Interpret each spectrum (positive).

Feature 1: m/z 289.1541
127.0392	32
163.0393	85	C9H7O3+
214.1108	36
229.1339	110	C14H17N2O+ (loss of C2H4O2)
242.1052	35
245.0448	79
257.1286	999	C15H17N2O2+ (loss of CH4O)
271.0601	50
271.1075	132
289.1548	224	C16H21N2O3+ precursor
Best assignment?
Likely formula C16H20N2O3 ([M+H]+, ion C16H21N2O3+). Retention 2.8 min.
Possible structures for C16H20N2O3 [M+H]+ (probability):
- COC(=O)c1ccc(C)cc1C1=NC(C)(C(C)C)C(=O)N1 29%
- Rollipyrrole, C=CC1=C(C)C(=O)NC1(C=C1NC(=O)C(CC)=C1C)OC 5%
- Imazamethabenz methyl (meta), COC(=O)c1cc(C)ccc1C1=NC(C)(C(C)C)C(=O)N1 4%
- CCC1=C(C)C(=O)NC1=Cc1[nH]c(C)c(C(=O)OC)c1C 4%
- other 58%

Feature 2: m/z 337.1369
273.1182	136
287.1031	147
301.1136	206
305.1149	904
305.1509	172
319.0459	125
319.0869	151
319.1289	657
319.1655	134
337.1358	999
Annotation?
Unassigned. Retention 2.9 min.

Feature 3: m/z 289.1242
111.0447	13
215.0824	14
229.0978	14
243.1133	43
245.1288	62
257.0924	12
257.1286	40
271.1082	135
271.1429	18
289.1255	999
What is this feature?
Ion formula probably C11H22NaO7+. This ion alone may not settle the call. Retention 2.9 min.

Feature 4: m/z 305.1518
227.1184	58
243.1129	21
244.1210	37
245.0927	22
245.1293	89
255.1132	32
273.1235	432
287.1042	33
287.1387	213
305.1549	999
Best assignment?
Tentative formulas, best first: C16H21N2O4+ (score 0.44, explains 89%). Retention 2.7 min.

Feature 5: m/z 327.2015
86.0971	54
89.0603	999	C4H9O2+
133.0861	588	C6H13O3+
142.0865	201
154.0869	49
177.1125	126	C8H17O4+
203.0709	53
231.0659	51
309.1007	62
327.2010	113	C14H31O8+ precursor
Annotation?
[M+H]+ of C14H30O8; a weak lead is heptaethylene glycol, OCCOCCOCCOCCOCCOCCOCCO or something close to it. Retention 2.8 min.
Possible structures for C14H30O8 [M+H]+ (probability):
- heptaethylene glycol, OCCOCCOCCOCCOCCOCCOCCO 13%
- other 87%

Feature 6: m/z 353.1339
229.0991	81	C13H13N2O2+
257.0931	127	C14H13N2O3+ (loss of C2H8O4)
275.1030	162	C14H15N2O4+ (loss of C2H6O3)
289.1179	111	C15H17N2O4+ (loss of CH2O2 + H2O)
291.1341	51	C15H19N2O4+ (loss of CH2O3)
307.1298	112	C15H19N2O5+ (loss of CH2O2)
317.1123	107	C16H17N2O5+ (loss of 2 H2O)
335.0795	60
335.1237	793	C16H19N2O6+ (loss of H2O)
353.1341	999	C16H21N2O7+ precursor
Which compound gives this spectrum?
Ion formula probably C16H21N2O7+. Retention 2.7 min.

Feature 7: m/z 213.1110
91.0548	282	C7H7+
107.0861	489	C8H11+
119.0859	559	C9H11+ (loss of C2H6O4)
131.0859	271	C10H11+ (loss of CH6O4)
149.0962	459	C10H13O+ (loss of CH2O2 + H2O)
153.0551	346	C8H9O3+ (loss of C3H8O)
165.0911	391	C10H13O2+ (loss of CH4O2)
177.0909	350	C11H13O2+ (loss of 2 H2O)
195.1011	510	C11H15O3+ (loss of H2O)
213.1122	999	C11H17O4+ precursor
Which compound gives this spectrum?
Likely formula C11H16O4 ([M+H]+, ion C11H17O4+). Retention 2.7 min.

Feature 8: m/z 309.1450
152.0707	57	C8H10NO2+
203.0697	17
215.0817	36	C12H11N2O2+ (loss of C3H10O3)
217.0992	52	C12H13N2O2+ (loss of C3H8O3)
249.1236	721	C13H17N2O3+ (loss of C2H4O2)
277.0822	38
277.1185	136	C14H17N2O4+ (loss of CH4O)
291.0951	42
291.1339	53	C15H19N2O4+ (loss of H2O)
309.1450	999	C15H21N2O5+ precursor
What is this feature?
Likely formula C15H20N2O5 ([M+H]+, ion C15H21N2O5+). Retention 2.7 min.

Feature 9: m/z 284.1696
89.0603	184	C4H9O2+
117.0550	999	C5H9O3+
133.0860	163	C6H13O3+
161.0817	44
223.1222	56
224.0934	34
240.1498	116
266.1043	42
267.0871	38
267.1451	188	C11H23O7+ (loss of NH3)
Which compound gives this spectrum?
Tentatively COC(=O)COCCOCCOCCOCCO (C11H22O7, [M+NH4]+). Retention 2.9 min.
Possible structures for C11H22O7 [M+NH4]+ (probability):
- COC(=O)COCCOCCOCCOCCO 67%
- other 33%

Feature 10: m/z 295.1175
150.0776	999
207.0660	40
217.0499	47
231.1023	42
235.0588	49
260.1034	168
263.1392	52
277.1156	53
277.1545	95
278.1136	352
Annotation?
Ion formula probably C15H19O6+. A better scan would help confirm this. Retention 2.8 min.

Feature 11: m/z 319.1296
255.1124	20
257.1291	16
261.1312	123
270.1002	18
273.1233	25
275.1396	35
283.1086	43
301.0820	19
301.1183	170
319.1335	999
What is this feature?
Neutral losses: H2O to 301.1183, 2 H2O to 283.1086, CO2 to 275.1396, CH2O2 to 273.1233. Retention 2.7 min.

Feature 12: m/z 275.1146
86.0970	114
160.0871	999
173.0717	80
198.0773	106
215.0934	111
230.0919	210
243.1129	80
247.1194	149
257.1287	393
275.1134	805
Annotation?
Neutral losses: CO to 247.1194, C2H4O2 to 215.0934. Small ions: 86.0970 C5H12N+. Retention 2.5 min.

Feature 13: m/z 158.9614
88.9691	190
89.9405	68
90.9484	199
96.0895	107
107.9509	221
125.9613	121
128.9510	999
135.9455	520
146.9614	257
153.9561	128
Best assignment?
Reads as inorganic or metal-containing ion. Retention 2.8 min.

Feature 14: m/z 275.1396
118.0654	73	C8H8N+
132.0810	273	C9H10N+
144.0657	68	C6H10NO3+
144.0808	103	C10H10N+
146.0601	591	C9H8NO+
158.0840	61
188.0708	999	C11H10NO2+ (loss of C4H9NO)
229.1339	90	C14H17N2O+ (loss of CH2O2)
257.1291	64	C15H17N2O2+ (loss of H2O)
275.1394	276	C15H19N2O3+ precursor
What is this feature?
[M+H]+ of C15H18N2O3; a weak lead is 3-(1H-indol-3-yl)-2-(2-methylpropanamido)propanoic acid, CC(C)C(=O)NC(Cc1c[nH]c2ccccc12)C(=O)O or something close to it. Likely class: Indoles and derivatives. Retention 2.8 min.

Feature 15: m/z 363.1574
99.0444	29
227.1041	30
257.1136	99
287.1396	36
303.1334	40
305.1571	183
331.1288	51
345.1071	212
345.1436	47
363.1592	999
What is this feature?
Unassigned. Retention 2.9 min.

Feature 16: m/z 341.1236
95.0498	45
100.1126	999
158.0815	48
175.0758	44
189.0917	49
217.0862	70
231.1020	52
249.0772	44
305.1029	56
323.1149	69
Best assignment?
Ion formula probably C16H21O8+. A better scan would help confirm this. Some main peaks are unassigned, so the spectrum may be mixed. Retention 2.9 min.

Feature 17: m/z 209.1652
93.0707	285	C7H9+
100.1127	999	C6H14N+
105.0704	347	C8H9+
121.0652	664	C8H9O+ (loss of C4H12N2)
135.0805	355	C9H11O+ (loss of C3H10N2)
149.0600	992
163.0752	358
163.1236	310	C10H15N2+ (loss of C2H6O)
177.0550	298
209.1654	753	C12H21N2O+ precursor
Identity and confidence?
Composition C12H21N2O+; not identified further. A better scan would help confirm this. Retention 2.7 min.

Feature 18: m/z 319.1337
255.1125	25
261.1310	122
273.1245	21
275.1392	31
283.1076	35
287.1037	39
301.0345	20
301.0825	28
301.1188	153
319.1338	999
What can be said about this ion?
Unknown. Retention 2.7 min.

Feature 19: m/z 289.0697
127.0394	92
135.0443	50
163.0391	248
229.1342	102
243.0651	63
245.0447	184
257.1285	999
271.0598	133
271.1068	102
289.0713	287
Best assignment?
Likely formula C15H12O6 ([M+H]+, ion C15H13O6+). Retention 2.8 min.

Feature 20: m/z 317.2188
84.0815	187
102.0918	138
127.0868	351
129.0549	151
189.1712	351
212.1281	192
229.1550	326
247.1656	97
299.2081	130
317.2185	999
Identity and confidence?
Neutral losses: H2O to 299.2081. Tentative formulas, best first: C14H29N4O4+ (score 0.78, explains 85%). Top candidate: [M+H]+ of C14H28N4O4. Assuming C14H29N4O4+: peaks explained: 299.2081 C14H27N4O3+, 247.1656 C11H23N2O4+, 229.1550 C11H21N2O3+, 212.1281 C11H18NO3+, 189.1712 C8H21N4O+, 129.0549 C6H9O3+, 127.0868 C6H11N2O+, 102.0918 C5H12NO+, 84.0815 C5H10N+. Retention 2.5 min.

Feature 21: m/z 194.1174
107.0496	48	C7H7O+ (loss of C4H9NO)
120.0807	19
135.0443	599	C8H7O2+ (loss of C3H9N)
148.0756	86	C9H10NO+ (loss of C2H6O)
176.0703	43
176.1066	12
194.1176	999	C11H16NO2+ precursor
Which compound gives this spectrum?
[M]+ of C11H16NO2; a weak lead is (4-carboxyphenyl)methyl-trimethylazanium, C[N+](C)(C)Cc1ccc(C(=O)O)cc1 or something close to it. Retention 2.8 min.
Possible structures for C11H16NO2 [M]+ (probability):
- (4-carboxyphenyl)methyl-trimethylazanium, C[N+](C)(C)Cc1ccc(C(=O)O)cc1 33%
- (3-carboxyphenyl)methyl-trimethylazanium, C[N+](C)(C)Cc1cccc(C(=O)O)c1 6%
- other 61%

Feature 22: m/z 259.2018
83.0863	38	C6H11+
100.1126	848	C6H14N+
111.0445	71	C6H7O2+
115.0758	36	C6H11O2+
117.1390	70	C6H17N2+
194.9412	26
209.1651	209	C12H21N2O+ (loss of CH6O2)
210.1490	52	C12H20NO2+ (loss of CH7NO)
227.1756	93	C12H23N2O2+ (loss of CH4O)
259.2018	999	C13H27N2O3+ precursor
Annotation?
[M+H]+ of C13H26N2O3; a weak lead is 7-(6-aminohexylamino)-7-oxoheptanoic acid, NCCCCCCNC(=O)CCCCCC(=O)O or something close to it. Retention 2.6 min.
Possible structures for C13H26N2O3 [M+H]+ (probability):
- 7-(6-aminohexylamino)-7-oxoheptanoic acid, NCCCCCCNC(=O)CCCCCC(=O)O 35%
- methyl 6-(6-aminohexylamino)-6-oxohexanoate, COC(=O)CCCCC(=O)NCCCCCCN 12%
- other 53%

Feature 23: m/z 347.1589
241.0977	210	C14H13N2O2+
242.1039	88
255.1138	80	C15H15N2O2+ (loss of C3H8O3)
283.1078	48	C16H15N2O3+ (loss of C2H8O2)
287.1383	48	C16H19N2O3+ (loss of C2H4O2)
315.1339	999	C17H19N2O4+ (loss of CH4O)
329.0758	28
329.1132	81
329.1495	59	C18H21N2O4+ (loss of H2O)
347.1609	625	C18H23N2O5+ precursor
What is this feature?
[M+H]+ of C18H22N2O5; a weak lead is COc1cc(-c2nc3c(n2O)C(=O)CC(C)(C)C3)cc(OC)c1OC or something close to it. Retention 2.8 min.

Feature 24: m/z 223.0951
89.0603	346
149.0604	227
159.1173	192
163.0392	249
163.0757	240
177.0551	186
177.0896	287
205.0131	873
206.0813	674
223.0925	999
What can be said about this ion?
Neutral losses: CH2O2 to 177.0896. Small ions: 89.0603 C4H9O2+. Retention 2.8 min.

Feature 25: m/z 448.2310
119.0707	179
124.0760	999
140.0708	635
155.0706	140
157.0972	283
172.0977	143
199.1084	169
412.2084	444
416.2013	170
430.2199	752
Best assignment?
Neutral losses: H2O to 430.2199. Small ions: 119.0707 C5H11O3+. Tentative formulas, best first: C19H34N3O9+ (score 0.23, explains 93%). Retention 2.6 min.

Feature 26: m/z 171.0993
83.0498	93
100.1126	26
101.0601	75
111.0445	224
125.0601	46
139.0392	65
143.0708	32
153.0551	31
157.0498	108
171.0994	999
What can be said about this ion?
Unassigned. Retention 2.8 min.

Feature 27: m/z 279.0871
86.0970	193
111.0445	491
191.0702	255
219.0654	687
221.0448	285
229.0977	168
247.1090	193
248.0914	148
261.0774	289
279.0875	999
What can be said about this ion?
Likely calcium adduct ion: CaC11H20O4Na+. Retention 2.9 min.

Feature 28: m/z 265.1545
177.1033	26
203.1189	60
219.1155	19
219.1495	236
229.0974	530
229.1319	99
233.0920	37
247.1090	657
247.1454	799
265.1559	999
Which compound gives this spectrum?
Composition C14H21N2O3+; not identified further. Retention 2.5 min.

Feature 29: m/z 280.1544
136.0620	60
188.0569	144
192.0656	71	C10H10NO3+ (loss of C5H12O)
210.0764	85	C10H12NO4+ (loss of C5H10)
220.0822	59
230.1169	32	C14H16NO2+ (loss of CH6O2)
248.1281	25	C14H18NO3+ (loss of CH4O)
262.1072	27
262.1441	91	C15H20NO3+ (loss of H2O)
280.1546	999	C15H22NO4+ precursor
Best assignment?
Composition C15H22NO4+; not identified further. A better scan would help confirm this. Retention 2.8 min.

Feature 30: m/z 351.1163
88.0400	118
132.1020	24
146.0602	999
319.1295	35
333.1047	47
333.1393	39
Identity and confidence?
Tentative formulas, best first: C20H19N2O2S+ (score 0.61, explains 66%); C14H20N2NaO7+ (score 0.29, explains 73%). Top candidate: [M+H]+ of C20H18N2O2S. Assuming C20H19N2O2S+: main product ions: 333.1047 C20H17N2OS+, 146.0602 C9H8NO+, 88.0400 C3H6NO2+. Retention 2.8 min.

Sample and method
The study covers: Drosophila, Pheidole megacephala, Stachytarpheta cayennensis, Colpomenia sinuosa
Instrument: Q Exactive
Extract: methanol (100%)
Latitude and longitude as deposited: 21.62 N, 158.02 W
Material: seawater dissolved organic matter
Method: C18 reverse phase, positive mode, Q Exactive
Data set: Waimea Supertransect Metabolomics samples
